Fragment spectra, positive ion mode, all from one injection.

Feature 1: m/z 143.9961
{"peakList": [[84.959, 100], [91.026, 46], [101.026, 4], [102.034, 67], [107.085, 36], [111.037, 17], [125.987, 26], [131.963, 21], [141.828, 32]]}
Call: Formula: undetermined. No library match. Observed at 5.9 min.

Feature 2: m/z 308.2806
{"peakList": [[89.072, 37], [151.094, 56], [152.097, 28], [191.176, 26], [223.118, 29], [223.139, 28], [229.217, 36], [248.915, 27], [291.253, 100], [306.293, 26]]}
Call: Losses from the precursor: NH3 to 291.253. Formula: undetermined. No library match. Observed at 6.1 min.

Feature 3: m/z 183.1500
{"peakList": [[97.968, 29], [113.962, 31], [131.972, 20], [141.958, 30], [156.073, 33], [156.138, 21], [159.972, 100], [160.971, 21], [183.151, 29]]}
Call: C10H19N2O+; most likely C10H18N2O as [M+H]+. No structure assigned. Some main peaks are unassigned, so the spectrum may be mixed. Observed at 6.2 min.

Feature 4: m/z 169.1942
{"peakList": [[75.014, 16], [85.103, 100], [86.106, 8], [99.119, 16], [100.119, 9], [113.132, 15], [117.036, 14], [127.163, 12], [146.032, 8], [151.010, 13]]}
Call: Tentative composition C12H25+. This scan alone may not settle the call. Some main peaks are unassigned, so the spectrum may be mixed. Observed at 6.7 min.

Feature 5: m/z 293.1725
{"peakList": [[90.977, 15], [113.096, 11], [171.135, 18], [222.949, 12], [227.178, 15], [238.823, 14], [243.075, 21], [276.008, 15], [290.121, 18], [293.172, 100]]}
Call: Ion formula C15H26NaO4+; adduct and structure open. Another ion of the same compound would help confirm this. Observed at 6.7 min.

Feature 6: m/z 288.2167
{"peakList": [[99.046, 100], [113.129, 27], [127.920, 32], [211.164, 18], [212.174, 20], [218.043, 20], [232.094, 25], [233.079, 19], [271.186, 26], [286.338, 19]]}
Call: Ion formula C15H30NO4+; adduct and structure open. Some main peaks are unassigned, so the spectrum may be mixed. Observed at 6.8 min.

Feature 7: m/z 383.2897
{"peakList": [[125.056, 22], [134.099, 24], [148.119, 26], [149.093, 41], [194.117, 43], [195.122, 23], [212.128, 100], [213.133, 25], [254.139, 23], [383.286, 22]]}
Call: Tentative composition C21H39N2O4+. Observed at 7.2 min.

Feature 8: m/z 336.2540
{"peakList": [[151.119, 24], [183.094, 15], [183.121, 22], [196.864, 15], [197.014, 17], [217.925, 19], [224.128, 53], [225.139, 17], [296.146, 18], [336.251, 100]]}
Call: Tentative composition C20H34NO3+. Some main peaks are unassigned, so the spectrum may be mixed. Observed at 7.5 min.

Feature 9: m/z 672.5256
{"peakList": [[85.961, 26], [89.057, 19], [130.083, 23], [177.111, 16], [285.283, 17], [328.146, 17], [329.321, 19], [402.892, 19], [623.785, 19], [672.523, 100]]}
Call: Tentative composition C34H74NO11+. Observed at 7.5 min.

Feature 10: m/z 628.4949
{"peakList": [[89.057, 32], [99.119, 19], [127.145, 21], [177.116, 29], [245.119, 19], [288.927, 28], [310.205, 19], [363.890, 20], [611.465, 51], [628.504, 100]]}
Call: Tentative composition C32H70NO10+. This scan alone may not settle the call. Observed at 7.5 min.

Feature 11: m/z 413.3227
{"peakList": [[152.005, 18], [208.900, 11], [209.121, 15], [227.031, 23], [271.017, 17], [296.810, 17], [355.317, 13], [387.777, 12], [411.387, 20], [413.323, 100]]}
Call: Tentative composition C22H46NaO5+. Another ion of the same compound would help confirm this. Observed at 7.7 min.

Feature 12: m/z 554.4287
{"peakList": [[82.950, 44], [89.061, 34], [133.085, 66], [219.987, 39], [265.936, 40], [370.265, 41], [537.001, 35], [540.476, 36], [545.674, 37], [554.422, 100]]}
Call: Formula: undetermined. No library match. Observed at 7.7 min.

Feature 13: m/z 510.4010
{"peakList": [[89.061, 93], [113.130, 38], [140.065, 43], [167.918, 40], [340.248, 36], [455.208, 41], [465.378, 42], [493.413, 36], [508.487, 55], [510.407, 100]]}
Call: Losses from the precursor: CH3NO to 465.378. Formula: undetermined. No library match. Observed at 7.7 min.

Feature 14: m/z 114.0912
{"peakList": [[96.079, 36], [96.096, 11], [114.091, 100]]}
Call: Tentative composition C6H12NO+. Possibly formed in the source. Observed at 8.4 min.

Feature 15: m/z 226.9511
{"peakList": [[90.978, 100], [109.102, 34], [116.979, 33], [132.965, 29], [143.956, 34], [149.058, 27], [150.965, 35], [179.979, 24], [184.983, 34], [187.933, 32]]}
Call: Reads as inorganic or metal-containing ion. This scan alone may not settle the call. Confidence 0.74. Observed at 8.6 min.

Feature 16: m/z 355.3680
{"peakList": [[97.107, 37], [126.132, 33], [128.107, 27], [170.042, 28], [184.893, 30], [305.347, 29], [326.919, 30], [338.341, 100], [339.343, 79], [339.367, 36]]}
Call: Tentative composition C22H47N2O+. Some main peaks are unassigned, so the spectrum may be mixed. Observed at 8.7 min.

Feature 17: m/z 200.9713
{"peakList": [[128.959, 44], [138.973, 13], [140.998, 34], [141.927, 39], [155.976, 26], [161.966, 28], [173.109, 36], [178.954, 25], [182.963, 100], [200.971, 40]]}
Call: Tentative composition C9H3ClNaO2+. This scan alone may not settle the call. Observed at 8.8 min.

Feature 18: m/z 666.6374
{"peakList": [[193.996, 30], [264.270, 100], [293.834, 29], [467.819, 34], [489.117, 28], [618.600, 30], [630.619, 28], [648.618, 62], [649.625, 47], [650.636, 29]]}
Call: A weak lead: Cer 42:1;O3, C42H83NO4, [M+H]+. Some main peaks are unassigned, so the spectrum may be mixed. Observed at 8.9 min.

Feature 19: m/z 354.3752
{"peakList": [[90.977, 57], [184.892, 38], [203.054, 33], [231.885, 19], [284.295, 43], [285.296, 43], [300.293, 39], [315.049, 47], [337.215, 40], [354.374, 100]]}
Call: Tentative composition C23H48NO+. This scan alone may not settle the call. Some main peaks are unassigned, so the spectrum may be mixed. Observed at 9.0 min.

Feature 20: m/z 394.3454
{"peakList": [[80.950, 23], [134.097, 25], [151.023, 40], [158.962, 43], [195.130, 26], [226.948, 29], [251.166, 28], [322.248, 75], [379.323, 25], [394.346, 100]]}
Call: Tentative composition C28H44N+. This scan alone may not settle the call. Some main peaks are unassigned, so the spectrum may be mixed. Observed at 9.0 min.

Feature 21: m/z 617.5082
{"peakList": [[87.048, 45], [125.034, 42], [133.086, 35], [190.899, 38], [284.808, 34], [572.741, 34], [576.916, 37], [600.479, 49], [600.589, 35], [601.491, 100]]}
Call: Losses from the precursor: NH3 to 600.479. Formula: undetermined. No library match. Observed at 9.1 min.

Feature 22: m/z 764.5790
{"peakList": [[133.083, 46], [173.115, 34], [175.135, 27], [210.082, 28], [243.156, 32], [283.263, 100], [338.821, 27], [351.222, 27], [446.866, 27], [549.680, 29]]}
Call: A weak lead: PS O-35:0, C41H82NO9P, [M+H]+. Observed at 9.1 min.

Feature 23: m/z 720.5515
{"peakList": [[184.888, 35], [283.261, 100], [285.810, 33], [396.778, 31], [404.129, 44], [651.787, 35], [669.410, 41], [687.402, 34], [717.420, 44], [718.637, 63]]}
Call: Tentative composition C39H79NO8P+. Some main peaks are unassigned, so the spectrum may be mixed. Observed at 9.6 min.

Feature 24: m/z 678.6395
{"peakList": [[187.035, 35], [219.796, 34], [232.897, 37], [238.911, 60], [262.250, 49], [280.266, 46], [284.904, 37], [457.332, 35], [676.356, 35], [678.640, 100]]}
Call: Tentative composition C43H84NO4+. Some main peaks are unassigned, so the spectrum may be mixed. Observed at 9.7 min.

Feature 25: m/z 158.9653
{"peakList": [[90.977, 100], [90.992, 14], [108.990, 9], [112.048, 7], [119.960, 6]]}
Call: Reads as inorganic or metal-containing ion. This scan alone may not settle the call. Confidence 0.69. Observed at 9.8 min.

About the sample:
Organism listed for the study: Homo sapiens
MS platform: maXis
Preparation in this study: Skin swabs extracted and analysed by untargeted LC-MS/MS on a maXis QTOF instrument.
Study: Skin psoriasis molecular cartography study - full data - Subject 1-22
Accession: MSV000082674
